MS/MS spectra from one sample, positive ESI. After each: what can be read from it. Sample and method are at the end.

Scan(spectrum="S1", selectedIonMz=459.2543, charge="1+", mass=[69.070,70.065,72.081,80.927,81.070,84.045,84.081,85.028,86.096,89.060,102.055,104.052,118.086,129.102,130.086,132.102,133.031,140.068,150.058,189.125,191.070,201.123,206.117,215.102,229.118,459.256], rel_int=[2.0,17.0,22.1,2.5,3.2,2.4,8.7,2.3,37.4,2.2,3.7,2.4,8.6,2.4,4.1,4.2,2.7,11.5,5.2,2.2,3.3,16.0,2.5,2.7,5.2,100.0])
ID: Low-mass fragments fit 118.086 C5H12NO2+, 102.055 C4H8NO2+, 89.060 C4H9O2+, 86.096 C5H12N+, 84.081 C5H10N+, 84.045 C4H6NO+, 81.070 C6H9+, 72.081 C4H10N+, 70.065 C4H8N+, 69.070 C5H9+. Commonly read as 86.096 (leucine or isoleucine immonium), 84.081 (lysine or pipecolate immonium), 70.065 (proline immonium), though other structures fit. Observed at 2.6 min.

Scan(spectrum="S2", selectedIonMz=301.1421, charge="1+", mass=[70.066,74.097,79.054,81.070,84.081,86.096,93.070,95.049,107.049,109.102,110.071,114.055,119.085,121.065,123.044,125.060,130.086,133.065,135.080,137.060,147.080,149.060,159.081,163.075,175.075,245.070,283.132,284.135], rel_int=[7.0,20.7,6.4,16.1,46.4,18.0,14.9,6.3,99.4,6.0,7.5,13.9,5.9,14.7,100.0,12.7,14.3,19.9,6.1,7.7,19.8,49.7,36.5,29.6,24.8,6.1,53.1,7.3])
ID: Precursor loses H2O to 283.132. Low-mass fragments fit 114.055 C5H8NO2+, 109.102 C8H13+, 93.070 C7H9+, 86.096 C5H12N+, 84.081 C5H10N+, 81.070 C6H9+, 79.054 C6H7+, 74.097 C4H12N+, 70.066 C4H8N+. Commonly read as 86.096 (leucine or isoleucine immonium), 84.081 (lysine or pipecolate immonium), though other structures fit. Observed at 2.6 min.

Scan(spectrum="S3", selectedIonMz=637.2876, charge="1+", mass=[70.065,72.081,86.096,103.039,122.060,124.076,136.076,140.070,148.075,164.071,166.086,190.050,287.139,297.123,307.166,311.138,312.144,313.119,313.154,337.117,338.124,339.135,385.138,452.217,453.221,478.196,479.199,619.280], rel_int=[22.6,7.6,27.9,8.8,6.2,7.3,9.3,41.7,20.4,68.4,91.1,6.6,10.8,8.8,22.9,100.0,27.0,9.6,32.3,29.6,8.4,25.8,19.4,84.3,21.3,21.3,8.1,8.7], assignment=["C4H8N+","C4H10N+","C5H12N+","C4H7O3+","C7H8NO+","C7H10NO+","C8H10NO+","C7H10NO2+","C9H10NO+","C9H10NO2+","C9H12NO2+","C10H8NO3+","C16H19N2O3+","C17H17N2O3+","C16H23N2O4+","","C15H22NO6+","C17H17N2O4+","C18H21N2O3+","","C16H20NO7+","","","","","C26H28N3O6+","","C33H39N4O8+"])
ID: Best ion formula, uncertain: C33H41N4O9+. Observed at 2.6 min.

Scan(spectrum="S4", selectedIonMz=423.1887, charge="1+", mass=[70.065,72.081,81.070,84.044,84.081,86.096,93.070,107.086,109.101,110.071,120.081,123.080,123.117,133.101,149.060,159.116,161.059,177.090,195.064,203.070,221.080,271.168,289.180,307.187,325.200,371.112,371.159,423.189], rel_int=[6.3,4.7,2.1,1.3,5.7,7.9,1.7,1.9,1.4,3.8,2.0,1.2,1.2,1.4,5.8,1.3,8.4,1.8,2.1,10.8,1.5,2.1,10.7,2.0,5.7,4.9,1.3,100.0], assignment=["C4H8N+","C4H10N+","C6H9+","C4H6NO+","C5H10N+","C5H12N+","C7H9+","C8H11+","C8H13+","","C8H10N+","C8H11O+","C9H15+","C10H13+","C9H9O2+","C12H15+","C10H9O2+","C11H13O2+","","C12H11O3+","","","","","","","","C22H28N2NaO5+ precursor"])
ID: Ion C22H28N2NaO5+, likely [M+Na]+ of C22H28N2O5; structure open. This ion alone may not settle the call. Observed at 2.6 min.

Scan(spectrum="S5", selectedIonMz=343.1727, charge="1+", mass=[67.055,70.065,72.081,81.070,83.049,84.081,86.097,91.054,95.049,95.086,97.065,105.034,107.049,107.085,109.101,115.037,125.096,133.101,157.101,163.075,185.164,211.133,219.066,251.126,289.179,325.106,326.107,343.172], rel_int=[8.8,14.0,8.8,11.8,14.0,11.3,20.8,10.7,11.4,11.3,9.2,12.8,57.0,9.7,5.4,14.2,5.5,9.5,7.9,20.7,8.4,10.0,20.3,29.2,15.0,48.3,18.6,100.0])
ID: Precursor loses C5H8O4 to 211.133. Low-mass fragments fit 157.101 C12H13+, 133.101 C10H13+, 109.101 C8H13+, 107.085 C8H11+, 95.086 C7H11+, 91.054 C7H7+, 86.097 C5H12N+, 84.081 C5H10N+, 81.070 C6H9+, 72.081 C4H10N+, 70.065 C4H8N+, 67.055 C5H7+. Commonly read as 91.054 (benzyl or tropylium), 86.097 (leucine or isoleucine immonium), 84.081 (lysine or pipecolate immonium), though other structures fit. Observed at 2.6 min.

Scan(spectrum="S6", selectedIonMz=190.0497, charge="1+", mass=[105.963,116.966,121.065,121.966,139.982,144.044,147.067,159.049,162.055,162.091,163.058,165.982,167.055,167.977,172.039,190.050], rel_int=[2.7,5.0,8.5,2.2,8.5,4.5,2.2,2.2,100.0,8.1,8.9,2.0,4.3,15.7,7.1,94.3], assignment=["","","","","","C9H6NO+","","","C9H8NO2+","","","","","","C10H6NO2+","C10H8NO3+ precursor"])
ID: [M+H]+ of C10H7NO3, probably Kynurenic acid, O=C(O)c1cc(=O)c2ccccc2[nH]1. This scan alone may not settle the call. Observed at 2.6 min.
Possible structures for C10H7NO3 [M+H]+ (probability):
- 72% Kynurenic acid, O=C(O)c1cc(=O)c2ccccc2[nH]1
- 28% something else

Scan(spectrum="S7", selectedIonMz=498.2627, charge="1+", mass=[70.065,72.081,81.070,84.081,86.097,98.060,110.071,116.070,120.081,136.075,140.068,145.028,155.118,156.077,166.085,177.055,178.058,211.764,234.112,234.134,235.115,248.128,305.182,322.212,367.081,465.236,481.231,498.261], rel_int=[28.1,12.7,2.7,9.9,18.4,2.5,11.1,3.7,2.4,2.4,13.0,19.4,2.7,5.2,2.5,100.0,13.0,2.6,66.4,2.6,4.1,4.4,3.5,28.7,8.3,2.6,3.3,52.2], assignment=["C4H8N+","C4H10N+","","C5H10N+","C5H12N+","","C5H8N3+","","","","","C9H5O2+","","C6H10N3O2+","","C10H9O3+","","","C13H16NO3+","","","C14H18NO3+","","C17H28N3O3+","","","","C27H36N3O6+ precursor"])
ID: Tentatively COc1cc(C=CC(=O)NCCCCN(CCCN)C(=O)C=Cc2ccc(O)c(OC)c2)ccc1O or a related isomer (C27H35N3O6, [M+H]+). Observed at 2.7 min.
Possible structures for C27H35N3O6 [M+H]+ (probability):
- 12% Di-feruloyl-spermidine, COc1cc(C=CC(=O)NCCCCNCCCNC(=O)C=Cc2ccc(O)c(OC)c2)ccc1O
- 5% COc1cc(C=CC(=O)NCCCN(CCCCN)C(=O)C=Cc2ccc(O)c(OC)c2)ccc1O
- 4% COc1cc(C=CC(=O)NCCCCN(CCCN)C(=O)C=Cc2ccc(O)c(OC)c2)ccc1O
- 79% something else

Scan(spectrum="S8", selectedIonMz=210.1132, charge="1+", mass=[67.055,81.034,81.070,83.049,84.960,91.054,93.070,95.049,95.086,105.070,107.085,110.071,119.086,123.080,124.076,125.079,133.101,147.117,149.060,150.066,151.112,164.107,165.091,168.077,175.111,192.102,193.122,210.112], rel_int=[8.4,17.9,10.4,7.1,15.7,6.9,8.1,10.6,12.0,9.3,7.0,7.7,9.2,8.4,100.0,8.0,9.8,11.7,6.5,9.9,12.9,16.9,11.0,13.1,8.1,16.0,12.3,37.2], assignment=["C5H7+","C5H5O+","C6H9+","C5H7O+","","C7H7+","C7H9+","C6H7O+","C7H11+","C8H9+","C8H11+","","C9H11+","C8H11O+","C7H10NO+","","C10H13+","","C9H9O2+","","C10H15O+","C10H14NO+","C10H13O2+","","","C11H14NO2+","","C11H16NO3+ precursor"])
ID: Ion C11H16NO3+, likely [M+H]+ of C11H15NO3; structure open. Observed at 2.7 min.

Scan(spectrum="S9", selectedIonMz=378.2454, charge="1+", mass=[67.055,69.070,70.065,71.050,72.081,79.054,81.070,85.065,86.096,93.070,95.049,95.085,97.064,99.080,107.086,109.065,109.101,111.080,121.101,123.117,125.096,133.101,135.117,147.116,149.132,185.165,213.159,289.178], rel_int=[41.0,29.1,27.2,24.8,72.0,26.7,79.4,79.6,100.0,43.5,34.5,77.7,31.6,36.4,50.4,28.1,70.7,48.0,50.2,35.3,26.2,28.9,31.5,29.7,26.6,79.7,46.7,56.5], assignment=["C5H7+","C5H9+","","C4H7O+","","C6H7+","C6H9+","C5H9O+","","C7H9+","C6H7O+","C7H11+","C6H9O+","C6H11O+","C8H11+","C7H9O+","C8H13+","C7H11O+","","C9H15+","C8H13O+","C10H13+","C10H15+","C11H15+","C11H17+","","","C18H25O3+"])
ID: Best ion formula, uncertain: C18H36NO7+. This scan alone may not settle the call. Observed at 2.7 min.

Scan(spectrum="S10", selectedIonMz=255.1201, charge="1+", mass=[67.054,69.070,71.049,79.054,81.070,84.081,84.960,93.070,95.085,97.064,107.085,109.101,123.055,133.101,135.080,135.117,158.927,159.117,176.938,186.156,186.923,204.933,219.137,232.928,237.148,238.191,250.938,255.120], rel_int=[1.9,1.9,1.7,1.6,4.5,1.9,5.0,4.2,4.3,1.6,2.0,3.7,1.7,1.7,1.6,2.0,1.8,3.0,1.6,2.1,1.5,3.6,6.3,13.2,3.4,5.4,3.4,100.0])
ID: Low-mass fragments fit 109.101 C8H13+, 95.085 C7H11+, 93.070 C7H9+, 84.081 C5H10N+, 81.070 C6H9+, 79.054 C6H7+, 69.070 C5H9+, 67.054 C5H7+. Observed at 2.7 min.

Scan(spectrum="S11", selectedIonMz=342.1331, charge="1+", mass=[67.055,70.065,79.054,81.070,83.049,84.081,93.070,95.049,95.086,97.065,105.033,107.049,107.085,109.101,121.101,123.044,123.117,133.101,163.075,211.132,219.065,251.126,265.085,289.179,324.122,325.106,326.109,342.132], rel_int=[11.6,15.2,10.6,18.3,14.3,13.7,23.3,18.1,17.3,16.7,10.4,95.8,16.5,15.6,15.2,11.3,17.7,11.0,26.4,17.0,42.7,22.0,11.9,21.1,13.4,100.0,21.1,88.7], assignment=["C5H7+","","C6H7+","C6H9+","C5H7O+","","C7H9+","C6H7O+","C7H11+","C6H9O+","C7H5O+","C7H7O+","C8H11+","C8H13+","","C7H7O2+","C9H15+","C10H13+","C10H11O2+","","C12H11O4+","","C17H13O3+","","C19H18NO4+","C19H17O5+","","C19H20NO5+ precursor"])
ID: Best ion formula, uncertain: C19H20NO5+. Observed at 2.7 min.

Scan(spectrum="S12", selectedIonMz=222.1122, charge="1+", mass=[58.066,67.055,81.070,90.977,91.054,93.070,95.049,95.085,105.070,106.065,119.049,120.081,121.101,132.081,135.044,150.091,151.094,159.117,163.039,165.151,176.981,178.122,179.125,179.149,194.081,199.997,201.095,222.112], rel_int=[46.1,7.7,13.6,20.0,16.5,4.2,7.2,9.7,7.5,17.2,48.7,14.3,4.3,8.8,13.1,65.2,4.3,4.5,16.5,31.1,10.3,38.4,4.3,16.2,33.4,7.7,4.6,100.0], assignment=["C3H8N+","C5H7+","C6H9+","","C7H7+","C7H9+","C6H7O+","C7H11+","C8H9+","C7H8N+","C8H7O+","C8H10N+","","C9H10N+","C8H7O2+","C9H12NO+","","","C9H7O3+","","","C11H16NO+","","","C10H12NO3+","","","C12H16NO3+ precursor"])
ID: Ion C12H16NO3+, likely [M+H]+ of C12H15NO3; structure open. Observed at 2.7 min.

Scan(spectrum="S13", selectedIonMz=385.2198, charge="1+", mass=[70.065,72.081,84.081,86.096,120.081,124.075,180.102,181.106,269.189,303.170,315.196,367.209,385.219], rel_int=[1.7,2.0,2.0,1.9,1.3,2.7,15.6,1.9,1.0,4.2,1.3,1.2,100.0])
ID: Low-mass fragments fit 120.081 C8H10N+, 86.096 C5H12N+, 84.081 C5H10N+, 72.081 C4H10N+, 70.065 C4H8N+. Observed at 2.7 min.

Scan(spectrum="S14", selectedIonMz=465.1977, charge="1+", mass=[56.050,70.065,72.081,81.070,84.081,86.097,95.060,95.085,102.055,104.053,109.101,110.071,123.081,125.096,133.031,150.059,156.077,163.112,281.115,350.207,359.128,383.021,402.277,448.281,465.198], rel_int=[3.1,11.4,3.2,2.7,6.4,13.4,2.5,2.1,3.7,8.5,2.3,70.2,2.3,2.1,7.5,15.1,100.0,2.4,2.4,2.4,4.1,3.5,6.7,27.5,81.8], assignment=["","C4H8N+","","","C5H10N+","C5H12N+","","","","","","","","","","","C9H11NNa+","","","","","","","","C24H30N2NaO6+ precursor"])
ID: Best ion formula, uncertain: C24H30N2NaO6+. This ion alone may not settle the call. Observed at 2.7 min.

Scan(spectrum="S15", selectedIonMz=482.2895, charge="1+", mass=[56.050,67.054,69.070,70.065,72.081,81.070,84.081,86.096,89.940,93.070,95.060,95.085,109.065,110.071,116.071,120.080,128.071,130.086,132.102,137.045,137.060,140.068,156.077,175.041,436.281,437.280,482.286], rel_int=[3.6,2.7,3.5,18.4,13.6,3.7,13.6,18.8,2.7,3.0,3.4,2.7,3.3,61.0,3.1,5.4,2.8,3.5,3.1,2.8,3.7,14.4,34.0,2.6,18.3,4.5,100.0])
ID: Low-mass fragments fit 116.071 C5H10NO2+, 86.096 C5H12N+, 84.081 C5H10N+, 81.070 C6H9+, 72.081 C4H10N+, 70.065 C4H8N+, 69.070 C5H9+, 56.050 C3H6N+. Commonly read as 86.096 (leucine or isoleucine immonium), 84.081 (lysine or pipecolate immonium), 70.065 (proline immonium), though other structures fit. Candidate ion formulas, none certain: C24H40N3O7+ 0.10. Observed at 2.7 min.

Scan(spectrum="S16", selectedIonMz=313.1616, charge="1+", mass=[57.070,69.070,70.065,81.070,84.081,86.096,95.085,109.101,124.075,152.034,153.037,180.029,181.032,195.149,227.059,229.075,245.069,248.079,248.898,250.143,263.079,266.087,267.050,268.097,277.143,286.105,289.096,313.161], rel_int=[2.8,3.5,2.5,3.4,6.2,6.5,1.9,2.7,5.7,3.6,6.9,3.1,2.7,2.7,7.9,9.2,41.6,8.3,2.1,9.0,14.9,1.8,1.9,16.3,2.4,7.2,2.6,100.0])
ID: Low-mass fragments fit 86.096 C5H12N+, 84.081 C5H10N+, 81.070 C6H9+, 70.065 C4H8N+, 69.070 C5H9+, 57.070 C4H9+. Commonly read as 86.096 (leucine or isoleucine immonium), 84.081 (lysine or pipecolate immonium), though other structures fit. Observed at 2.7 min.

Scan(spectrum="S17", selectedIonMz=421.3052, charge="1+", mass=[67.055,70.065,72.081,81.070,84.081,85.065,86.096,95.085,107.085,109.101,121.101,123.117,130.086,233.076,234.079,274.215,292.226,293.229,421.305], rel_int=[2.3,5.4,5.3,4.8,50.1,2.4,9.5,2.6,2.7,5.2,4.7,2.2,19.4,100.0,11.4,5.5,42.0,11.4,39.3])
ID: Best ion formula, uncertain: C24H41N2O4+. This scan alone may not settle the call. Observed at 2.7 min.

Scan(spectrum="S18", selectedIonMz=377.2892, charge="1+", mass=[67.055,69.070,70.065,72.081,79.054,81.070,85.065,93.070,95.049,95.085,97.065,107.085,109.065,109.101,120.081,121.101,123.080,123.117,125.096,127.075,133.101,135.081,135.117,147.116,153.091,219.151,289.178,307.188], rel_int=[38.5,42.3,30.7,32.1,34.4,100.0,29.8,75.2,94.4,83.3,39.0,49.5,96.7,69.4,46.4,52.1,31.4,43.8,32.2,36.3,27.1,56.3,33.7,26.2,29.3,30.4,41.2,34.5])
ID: Low-mass fragments fit 135.117 C10H15+, 133.101 C10H13+, 120.081 C8H10N+, 107.085 C8H11+, 95.085 C7H11+, 93.070 C7H9+, 81.070 C6H9+, 79.054 C6H7+, 72.081 C4H10N+, 70.065 C4H8N+, 69.070 C5H9+, 67.055 C5H7+. Commonly read as 120.081 (phenylalanine immonium), 70.065 (proline immonium), though other structures fit. Candidate ion formulas, none certain: C21H37N4O2+ 0.10. Observed at 2.7 min.

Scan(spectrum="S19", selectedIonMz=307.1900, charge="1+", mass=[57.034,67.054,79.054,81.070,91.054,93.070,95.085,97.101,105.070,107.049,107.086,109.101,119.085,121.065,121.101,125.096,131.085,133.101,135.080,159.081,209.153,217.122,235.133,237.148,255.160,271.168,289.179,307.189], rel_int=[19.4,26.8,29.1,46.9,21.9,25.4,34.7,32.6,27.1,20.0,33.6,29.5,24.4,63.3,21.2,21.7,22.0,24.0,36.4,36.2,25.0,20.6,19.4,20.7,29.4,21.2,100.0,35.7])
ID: Precursor loses H2O to 289.179, 2 H2O to 271.168. Low-mass fragments fit 131.085 C10H11+, 119.085 C9H11+, 109.101 C8H13+, 107.086 C8H11+, 97.101 C7H13+, 91.054 C7H7+, 81.070 C6H9+, 79.054 C6H7+, 67.054 C5H7+, 57.034 C3H5O+. Commonly read as 91.054 (benzyl or tropylium), though other structures fit. Observed at 2.7 min.

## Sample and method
Species: Mus musculus
Mass spectrometer: Q Exactive
Strain: C57BL/6N
Method: C18 UHPLC, Q Exactive, positive mode
Material: feces
Dataset: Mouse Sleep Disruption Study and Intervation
